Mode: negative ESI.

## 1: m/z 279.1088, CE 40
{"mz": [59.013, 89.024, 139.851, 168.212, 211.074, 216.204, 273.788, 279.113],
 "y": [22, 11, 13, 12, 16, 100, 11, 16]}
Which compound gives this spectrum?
Ion formula probably C11H19O8-. A better scan would help confirm this. Much of the strong signal is not assigned to this ion. The spectrum may be mixed. Eluted at 4.7 min.

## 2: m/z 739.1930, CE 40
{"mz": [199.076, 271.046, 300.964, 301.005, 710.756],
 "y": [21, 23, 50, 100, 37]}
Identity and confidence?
Ion formula probably C27H40NaO22-. Another ion of the same compound would help confirm this. Eluted at 4.7 min.

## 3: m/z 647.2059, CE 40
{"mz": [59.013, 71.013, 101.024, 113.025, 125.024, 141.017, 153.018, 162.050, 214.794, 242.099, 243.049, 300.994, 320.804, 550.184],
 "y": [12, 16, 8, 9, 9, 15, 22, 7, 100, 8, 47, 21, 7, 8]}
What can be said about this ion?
Unknown. The spectrum may be mixed. Eluted at 4.7 min.

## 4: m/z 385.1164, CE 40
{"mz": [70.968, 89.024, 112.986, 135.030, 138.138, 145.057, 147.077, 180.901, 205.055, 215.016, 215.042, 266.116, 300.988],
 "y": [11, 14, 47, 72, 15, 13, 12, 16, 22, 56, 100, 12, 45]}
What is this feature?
Ion formula probably C14H23O12-. What was isolated is the M+2 isotope of that ion. The spectrum may be mixed. Eluted at 4.7 min.

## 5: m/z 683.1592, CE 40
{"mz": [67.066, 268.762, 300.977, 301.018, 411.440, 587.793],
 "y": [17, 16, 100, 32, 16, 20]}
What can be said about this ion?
Ion formula probably C27H36ClO18-. Another ion of the same compound would help confirm this. Eluted at 4.7 min.

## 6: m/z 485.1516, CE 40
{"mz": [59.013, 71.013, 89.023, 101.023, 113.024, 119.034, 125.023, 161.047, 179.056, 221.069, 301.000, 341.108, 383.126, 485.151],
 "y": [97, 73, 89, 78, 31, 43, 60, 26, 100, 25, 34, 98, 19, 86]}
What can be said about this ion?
Unknown. Eluted at 4.7 min.

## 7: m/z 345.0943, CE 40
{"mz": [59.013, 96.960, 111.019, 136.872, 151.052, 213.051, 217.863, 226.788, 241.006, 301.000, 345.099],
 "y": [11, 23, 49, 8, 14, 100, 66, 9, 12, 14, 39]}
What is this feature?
Ion formula probably C13H17N2O9-. A better scan would help confirm this. The spectrum may be mixed. Eluted at 4.7 min.

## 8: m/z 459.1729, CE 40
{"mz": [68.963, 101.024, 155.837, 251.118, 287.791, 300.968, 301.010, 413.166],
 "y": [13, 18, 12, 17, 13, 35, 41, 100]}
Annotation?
Ion formula probably C17H31O14-. A better scan would help confirm this. Much of the strong signal is not assigned to this ion. Eluted at 4.7 min.

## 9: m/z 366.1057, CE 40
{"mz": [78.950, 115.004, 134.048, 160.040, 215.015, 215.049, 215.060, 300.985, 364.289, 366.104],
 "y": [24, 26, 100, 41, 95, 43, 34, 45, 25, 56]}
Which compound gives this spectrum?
Composition C14H16N5O7-; not identified further. A better scan would help confirm this. Eluted at 4.7 min.

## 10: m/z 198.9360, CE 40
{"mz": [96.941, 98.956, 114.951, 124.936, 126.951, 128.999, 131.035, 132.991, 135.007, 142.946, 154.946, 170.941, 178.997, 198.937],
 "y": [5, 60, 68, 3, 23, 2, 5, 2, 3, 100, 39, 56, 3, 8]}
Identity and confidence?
Likely inorganic or metal-containing ion. Estimated probability 0.80. Eluted at 4.7 min.

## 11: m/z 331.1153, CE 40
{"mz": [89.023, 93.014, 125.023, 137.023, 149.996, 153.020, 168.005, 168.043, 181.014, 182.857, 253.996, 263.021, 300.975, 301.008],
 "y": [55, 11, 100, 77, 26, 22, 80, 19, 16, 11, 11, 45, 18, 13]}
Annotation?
Candidate ion formulas, none certain: C13H19N2O8-, score 0.15. The spectrum may be mixed. Eluted at 4.7 min.

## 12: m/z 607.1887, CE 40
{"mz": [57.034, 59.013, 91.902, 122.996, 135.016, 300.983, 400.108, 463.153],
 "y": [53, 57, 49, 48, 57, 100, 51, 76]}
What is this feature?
Ion formula probably C25H35O17-. A better scan would help confirm this. Eluted at 4.7 min.

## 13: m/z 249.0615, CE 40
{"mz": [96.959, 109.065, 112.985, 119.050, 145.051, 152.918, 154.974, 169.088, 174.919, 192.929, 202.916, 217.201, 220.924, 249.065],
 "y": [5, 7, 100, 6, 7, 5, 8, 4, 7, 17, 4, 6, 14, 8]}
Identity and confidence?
Composition C9H13O8-; not identified further. A better scan would help confirm this. Much of the strong signal is not assigned to this ion. The spectrum may be mixed. Eluted at 4.7 min.

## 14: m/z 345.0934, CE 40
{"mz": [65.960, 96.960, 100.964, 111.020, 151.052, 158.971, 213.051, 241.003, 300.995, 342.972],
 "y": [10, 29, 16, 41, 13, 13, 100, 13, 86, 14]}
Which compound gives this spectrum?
Ion formula probably C13H17N2O9-. A better scan would help confirm this. Eluted at 4.7 min.

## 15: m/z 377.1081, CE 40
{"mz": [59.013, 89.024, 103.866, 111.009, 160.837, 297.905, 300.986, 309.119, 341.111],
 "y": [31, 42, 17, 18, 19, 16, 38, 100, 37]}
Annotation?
Composition C15H21O11-; not identified further. A better scan would help confirm this. The spectrum may be mixed. Eluted at 4.7 min.

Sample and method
Organism or sample type: Triticum aestivum
Mass spectrometer: Thermo Q Exactive HF-X Orbitrap
Strain: Zhengmai 7698
Material: grain
Method: negative polarity, C18
Extract: 80% methanol
Sample metadata: sample source: wheat grains; cultivar: ZM7698
Study: Comparative untargeted metabolomics analysis the wheat grains in cultivars zhengmai 7698 and zhoumai 22
